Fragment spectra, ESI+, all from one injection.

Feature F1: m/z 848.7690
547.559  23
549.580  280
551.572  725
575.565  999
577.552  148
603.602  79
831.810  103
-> Ion formula C53H102NO6+; adduct and structure open. A better scan would help confirm this. RT = 1668 s

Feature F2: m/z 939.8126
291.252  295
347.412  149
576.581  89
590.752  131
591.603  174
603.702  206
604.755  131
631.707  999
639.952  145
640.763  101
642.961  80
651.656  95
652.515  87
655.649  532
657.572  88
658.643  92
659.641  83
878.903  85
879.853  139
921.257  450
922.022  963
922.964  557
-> Ion formula probably C59H107N2O6+. This ion alone may not settle the call. RT = 1641 s

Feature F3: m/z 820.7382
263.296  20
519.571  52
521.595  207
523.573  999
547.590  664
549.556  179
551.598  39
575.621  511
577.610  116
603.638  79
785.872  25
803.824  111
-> Ion formula C51H98NO6+; adduct and structure open. A better scan would help confirm this. RT = 1639 s

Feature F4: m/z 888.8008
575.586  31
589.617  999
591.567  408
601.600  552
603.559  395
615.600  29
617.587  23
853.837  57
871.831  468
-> Ion formula probably C56H106NO6+. RT = 1675 s

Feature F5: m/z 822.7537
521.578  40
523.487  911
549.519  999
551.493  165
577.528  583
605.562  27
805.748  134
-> Ion formula probably C51H100NO6+. RT = 1660 s

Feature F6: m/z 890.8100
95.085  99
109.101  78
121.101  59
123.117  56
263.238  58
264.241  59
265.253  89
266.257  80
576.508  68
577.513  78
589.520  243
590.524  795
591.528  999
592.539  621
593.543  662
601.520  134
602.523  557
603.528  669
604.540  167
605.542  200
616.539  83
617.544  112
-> Ion formula probably C56H106NO6+. What was isolated is the M+2 isotope of that ion. RT = 1680 s

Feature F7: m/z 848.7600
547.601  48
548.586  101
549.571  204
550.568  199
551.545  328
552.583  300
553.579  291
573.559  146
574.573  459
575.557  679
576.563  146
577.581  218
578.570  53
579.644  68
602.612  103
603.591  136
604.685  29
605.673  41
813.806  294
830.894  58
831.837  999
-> Ion formula C53H100NO6+; adduct and structure open. What was isolated is the M+2 isotope of that ion. RT = 1644 s

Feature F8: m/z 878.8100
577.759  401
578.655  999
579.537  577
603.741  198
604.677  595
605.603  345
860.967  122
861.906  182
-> Ion formula probably C55H106NO6+. What was isolated is the M+2 isotope of that ion. RT = 1689 s

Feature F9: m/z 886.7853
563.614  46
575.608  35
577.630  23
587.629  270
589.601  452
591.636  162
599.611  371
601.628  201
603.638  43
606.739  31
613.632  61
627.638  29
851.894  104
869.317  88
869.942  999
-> Ion formula probably C56H104NO6+. RT = 1658 s

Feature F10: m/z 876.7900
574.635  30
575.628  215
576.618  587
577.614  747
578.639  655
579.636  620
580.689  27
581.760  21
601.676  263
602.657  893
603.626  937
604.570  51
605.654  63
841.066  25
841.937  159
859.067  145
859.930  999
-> Ion formula probably C55H104NO6+. What was isolated is the M+2 isotope of that ion. RT = 1672 s

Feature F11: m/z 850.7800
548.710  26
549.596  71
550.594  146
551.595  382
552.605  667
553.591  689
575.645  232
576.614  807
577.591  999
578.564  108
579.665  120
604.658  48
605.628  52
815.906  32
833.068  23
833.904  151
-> Ion formula probably C53H102NO6+. What was isolated is the M+2 isotope of that ion. RT = 1670 s

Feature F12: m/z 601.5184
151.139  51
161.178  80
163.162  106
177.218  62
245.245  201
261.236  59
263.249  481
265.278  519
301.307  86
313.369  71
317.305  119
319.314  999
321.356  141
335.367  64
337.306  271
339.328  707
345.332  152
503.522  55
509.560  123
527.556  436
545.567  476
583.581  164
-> Ion formula probably C39H69O4+. RT = 1673 s

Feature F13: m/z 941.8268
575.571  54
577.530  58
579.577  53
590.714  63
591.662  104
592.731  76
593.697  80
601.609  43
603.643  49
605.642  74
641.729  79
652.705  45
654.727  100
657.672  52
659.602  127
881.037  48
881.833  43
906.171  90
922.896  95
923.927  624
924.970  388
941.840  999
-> Ion formula probably C59H109N2O6+. This ion alone may not settle the call. RT = 1666 s

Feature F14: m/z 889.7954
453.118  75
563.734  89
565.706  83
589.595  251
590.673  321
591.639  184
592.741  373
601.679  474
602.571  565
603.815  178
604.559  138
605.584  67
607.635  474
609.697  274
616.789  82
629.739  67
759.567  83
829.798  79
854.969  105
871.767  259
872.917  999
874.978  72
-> Ion formula C55H105N2O6+; adduct and structure open. This ion alone may not settle the call. RT = 1668 s

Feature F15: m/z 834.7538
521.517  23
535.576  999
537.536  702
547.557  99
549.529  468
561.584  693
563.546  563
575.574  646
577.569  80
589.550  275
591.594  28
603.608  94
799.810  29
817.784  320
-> Ion formula probably C52H100NO6+. RT = 1645 s

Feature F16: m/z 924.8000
313.312  52 C20H41O2+
577.618  999
578.273  22
603.648  161 C42H83O+
605.637  90
623.615  58 C44H79O+
625.632  118 C44H81O+
627.632  33
651.620  124
889.948  27
907.334  22
907.952  388
-> Ion formula probably C59H106NO6+. A better scan would help confirm this. Estimated probability 0.83. RT = 1670 s

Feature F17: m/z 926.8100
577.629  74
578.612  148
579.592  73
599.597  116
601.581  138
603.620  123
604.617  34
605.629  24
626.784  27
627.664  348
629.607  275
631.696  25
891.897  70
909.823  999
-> Ion formula C59H106NO6+; adduct and structure open. What was isolated is the M+2 isotope of that ion. RT = 1668 s

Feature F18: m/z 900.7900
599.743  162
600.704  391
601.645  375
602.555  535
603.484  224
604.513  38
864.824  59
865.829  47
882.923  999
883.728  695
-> Ion formula C57H104NO6+; adduct and structure open. What was isolated is the M+2 isotope of that ion. RT = 1637 s

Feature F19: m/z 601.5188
93.070  182 C7H9+
95.085  698 C7H11+
97.101  213 C7H13+
107.086  175 C8H11+
109.101  494 C8H13+
111.117  110 C8H15+
121.101  389 C9H13+
123.117  285 C9H15+
133.101  125 C10H13+
135.117  370 C10H15+
137.133  148 C10H17+
147.117  89 C11H15+
149.133  202 C11H17+
151.148  86 C11H19+
161.133  98 C12H17+
163.149  128 C12H19+
175.149  98 C13H19+
245.227  85 C18H29+
247.243  101 C18H31+
263.238  259 C18H31O+
265.253  189 C18H33O+
601.520  999 C39H69O4+ precursor
-> Likely formula C39H70O5 ([M+H-H2O]+, ion C39H69O4+). Estimated probability 0.85. RT = 1637 s

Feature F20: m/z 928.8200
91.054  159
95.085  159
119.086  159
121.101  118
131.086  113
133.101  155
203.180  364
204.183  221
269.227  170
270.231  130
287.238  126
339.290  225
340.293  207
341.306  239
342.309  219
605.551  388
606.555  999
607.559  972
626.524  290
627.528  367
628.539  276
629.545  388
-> Ion formula probably C59H108NO6+. What was isolated is the M+2 isotope of that ion. RT = 1687 s

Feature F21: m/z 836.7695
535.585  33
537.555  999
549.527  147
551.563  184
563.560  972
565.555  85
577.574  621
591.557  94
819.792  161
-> Ion formula probably C52H102NO6+. A better scan would help confirm this. RT = 1676 s

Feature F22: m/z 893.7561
95.085  24 C7H11+
109.101  19 C8H13+
264.269  143
265.253  17 C18H33O+
589.521  115 C38H69O4+
590.524  37
591.536  92 C38H71O4+
592.540  31
601.520  88
602.524  30
603.535  25
611.502  134
612.506  42
613.517  93
614.522  28
614.624  23
615.537  16 C40H71O4+
623.503  108 C39H68NaO4+
624.505  38
625.518  27
637.519  19 C40H70NaO4+
893.759  999 C56H102NaO6+ precursor
-> Ion formula C56H102NaO6+; adduct and structure open. Likely class: Glycerolipids. Estimated probability 0.96. RT = 1681 s

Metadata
Instrument: LTQ Velos ETD
Study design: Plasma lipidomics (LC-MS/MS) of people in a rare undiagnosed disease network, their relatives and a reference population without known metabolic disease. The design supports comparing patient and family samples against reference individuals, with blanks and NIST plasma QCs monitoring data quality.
Method: LC-MS/MS lipidomics positive mode
Run type: pooled QC
Dataset: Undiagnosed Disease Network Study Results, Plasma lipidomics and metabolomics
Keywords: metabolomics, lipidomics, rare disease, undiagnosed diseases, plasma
